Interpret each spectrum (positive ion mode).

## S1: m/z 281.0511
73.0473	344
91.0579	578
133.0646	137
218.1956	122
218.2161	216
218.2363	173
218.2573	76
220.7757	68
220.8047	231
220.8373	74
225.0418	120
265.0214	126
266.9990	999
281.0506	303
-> Reads as siloxane background ion. Confidence 0.95. RT = 291 s

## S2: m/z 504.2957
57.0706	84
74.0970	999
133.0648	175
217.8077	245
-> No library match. Formula candidates: C28H42NO7+ (47% of fragment height). If C28H42NO7+: peaks explained: 133.0648 C9H9O+, 57.0706 C4H9+. RT = 292 s

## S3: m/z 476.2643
64.5108	56
73.8349	60
81.8520	57
83.1470	54
131.5271	58
133.0649	999	C9H9O+
223.6653	62
224.3984	191
297.1337	116	C15H21O6+
-> The ion is C26H38NO7+. Confidence 0.94. RT = 292 s

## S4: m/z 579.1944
62.9280	50
70.0657	999	C4H8N+
90.9939	56
120.0807	119	C8H10N+
127.1243	52
177.9993	130
217.1336	117	C13H17N2O+
220.1163	208	C13H18NS+
220.1437	148
222.0585	153	C11H12NO2S+
335.0732	65	C12H19N2O5S2+
342.1805	57
-> Likely formula C26H34N4O7S2 ([M+H]+, ion C26H35N4O7S2+). Confidence 0.73. RT = 292 s

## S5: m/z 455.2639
67.0550	111	C5H7+
69.0704	366	C5H9+
81.0704	155	C6H9+
85.0653	90	C5H9O+
93.0705	126	C7H9+
97.0651	254	C6H9O+
105.0705	157	C8H9+
107.0858	231	C8H11+
109.1017	337	C8H13+
111.0441	333	C6H7O2+
113.0600	559	C6H9O2+
121.1013	614	C9H13+
123.0804	184	C8H11O+
125.0964	108	C8H13O+
133.1013	253	C10H13+
135.0804	389	C9H11O+
135.1168	142	C10H15+
145.1012	106	C11H13+
149.0959	176	C10H13O+
153.0912	190	C9H13O2+
163.1116	740	C11H15O+
169.0858	108	C9H13O3+
169.1223	107	C10H17O2+
191.1068	201	C12H15O2+
209.1175	999	C12H17O3+
218.2722	238
227.1284	110	C12H19O4+
303.3226	93
-> Likely formula C24H38O8 ([M+H]+, ion C24H39O8+). Confidence 0.77. RT = 293 s.
Candidates, with the chance of each: Botcinin b, CCCCCCC(O)C=CC(=O)OC1C(C)OC2(C)C(OC(C)=O)C(C)C(=O)OC2C1C as [M+H]+, p=0.11; CCCCCCC(O)C=CC(=O)OC1C(C)C(O)C2(C)OC1(C)C1(C)OC(=O)C(C)C2O1 as [M+H]+, p=0.06; 3-O-acetylhomobotcinolide, CCCCCCC(O)C=CC(=O)OC1C(C)OC(=O)C(C)C(OC(C)=O)C(C)(O)C(O)C1C as [M+H-H2O]+, p=0.04; other, p=0.79

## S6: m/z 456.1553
206.0840	58
220.9374	191
263.0812	999	C16H11N2O2+
281.0920	470	C16H13N2O3+
309.0862	552
456.1544	90	C26H22N3O5+ precursor
-> Likely formula C26H21N3O5 ([M+H]+, ion C26H22N3O5+). Confidence 0.89. RT = 295 s.
Candidates for C26H21N3O5 [M+H]+, with the chance of each: O=C(NC(Cc1ccccc1)C(=O)O)c1cc2c([nH]c3ccccc32)c(-c2ccc(CO)o2)n1 (in silico), p=0.21; other, p=0.79

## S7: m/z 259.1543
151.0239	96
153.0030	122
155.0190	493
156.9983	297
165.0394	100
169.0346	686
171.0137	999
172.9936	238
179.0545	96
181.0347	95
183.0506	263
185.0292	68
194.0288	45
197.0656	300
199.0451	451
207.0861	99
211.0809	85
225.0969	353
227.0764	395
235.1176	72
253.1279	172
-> Ion formula probably C13H23O5+. Another ion of the same compound would help confirm this. Some main peaks are unassigned, so the spectrum may be mixed. RT = 295 s

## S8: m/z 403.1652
115.0546	115	C9H7+
130.0648	69	C9H8N+
165.0700	69	C13H9+
170.0957	55
182.0965	416	C13H12N+
198.0909	41	C13H12NO+
210.0912	999	C14H12NO+
222.1277	119	C16H16N+
238.0854	50
329.1631	88
357.1599	267	C23H21N2O2+ (loss of CH2O2)
-> Likely formula C24H22N2O4 ([M+H]+, ion C24H23N2O4+). Likely class: Carboxylic acids and derivatives. Confidence 0.86. RT = 296 s

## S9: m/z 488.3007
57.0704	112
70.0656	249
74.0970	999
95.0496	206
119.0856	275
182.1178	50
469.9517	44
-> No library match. Formula candidates: C28H42NO6+ (79% of fragment height). If C28H42NO6+: fragment formulas: 182.1178 C10H16NO2+, 119.0856 C9H11+, 95.0496 C6H7O+, 74.0970 C4H12N+, 70.0656 C4H8N+, 57.0704 C4H9+. RT = 299 s

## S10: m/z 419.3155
57.0705	432	C4H9+
71.0861	999	C5H11+
85.1017	481	C6H13+
149.0234	820	C8H5O3+
218.8724	225
218.9032	53
-> Likely formula C26H42O4 ([M+H]+, ion C26H43O4+). Likely class: Benzene and substituted derivatives. Confidence 0.97. RT = 300 s.
Candidates for C26H42O4 [M+H]+, with the chance of each: Diisononyl phthalate, CC(C)CCCCCCOC(=O)c1ccccc1C(=O)OCCCCCCC(C)C, p=0.30; Bis(3,5,5-trimethylhexyl) phthalate, CC(CCOC(=O)c1ccccc1C(=O)OCCC(C)CC(C)(C)C)CC(C)(C)C, p=0.05; bis(2,4-dimethylheptyl) benzene-1,2-dicarboxylate, CCCC(C)CC(C)COC(=O)c1ccccc1C(=O)OCC(C)CC(C)CCC, p=0.03; other, p=0.62

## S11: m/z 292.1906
57.0706	179	C4H9+ from *CCCC
120.0810	999	C8H10N+ phenylalanine immonium
149.0598	56	C9H9O2+ from *C(Cc1ccccc1)C(=O)O
166.0864	436	C9H12NO2+ from *NC(Cc1ccccc1)C(=O)O
-> Likely Phe-C8:0, CCCCCCCC(=O)NC(Cc1ccccc1)C(=O)O (C17H25NO3, [M+H]+). Likely class: Carboxylic acids and derivatives. Confidence 0.72. RT = 302 s.
Candidates for C17H25NO3 [M+H]+, with the chance of each: Phe-C8:0, CCCCCCCC(=O)NC(Cc1ccccc1)C(=O)O, p=0.72; other, p=0.28

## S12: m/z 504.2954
57.0705	116	C4H9+
74.0970	999	C4H12N+
92.8441	43
205.8222	42
223.2971	149
-> Ion formula probably C28H42NO7+. This scan alone may not settle the call. Confidence 0.70. RT = 307 s

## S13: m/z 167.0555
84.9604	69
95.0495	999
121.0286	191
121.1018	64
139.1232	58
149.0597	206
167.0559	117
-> Ion formula probably C5H11O6+. May be an in-source fragment. Some main peaks are unassigned, so the spectrum may be mixed. RT = 308 s

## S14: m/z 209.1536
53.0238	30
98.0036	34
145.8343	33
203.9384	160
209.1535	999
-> Ion formula probably C13H21O2+. RT = 313 s

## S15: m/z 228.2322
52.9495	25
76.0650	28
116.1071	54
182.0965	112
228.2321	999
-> Ion formula probably C14H30NO+. This scan alone may not settle the call. RT = 313 s

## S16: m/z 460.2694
88.8958	57
92.9242	54
119.0858	999	C9H11+
135.0807	286	C9H11O+
204.7749	69
303.3194	91
-> Ion formula probably C26H38NO6+. Confidence 0.74. RT = 314 s

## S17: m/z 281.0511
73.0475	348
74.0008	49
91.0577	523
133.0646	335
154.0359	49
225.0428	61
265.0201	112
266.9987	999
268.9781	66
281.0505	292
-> Reads as siloxane background ion. Confidence 0.95. RT = 326 s

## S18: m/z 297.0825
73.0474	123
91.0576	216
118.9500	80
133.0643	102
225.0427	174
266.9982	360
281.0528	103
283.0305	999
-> Reads as iron adduct ion (FeC10H25O4S+). Confidence 0.68. RT = 326 s

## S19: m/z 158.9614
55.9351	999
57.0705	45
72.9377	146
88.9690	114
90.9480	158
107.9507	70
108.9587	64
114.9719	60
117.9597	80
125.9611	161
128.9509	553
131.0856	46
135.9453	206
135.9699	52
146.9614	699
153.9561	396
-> Reads as inorganic or metal-containing ion. Confidence 0.80. RT = 327 s

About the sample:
The study covers: Botrytis cinerea, Bacillus subtilis
Instrument: Q Exactive HF
Sample: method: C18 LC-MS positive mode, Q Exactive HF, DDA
Project: Botrytis-Bacillus - Interaction
Repository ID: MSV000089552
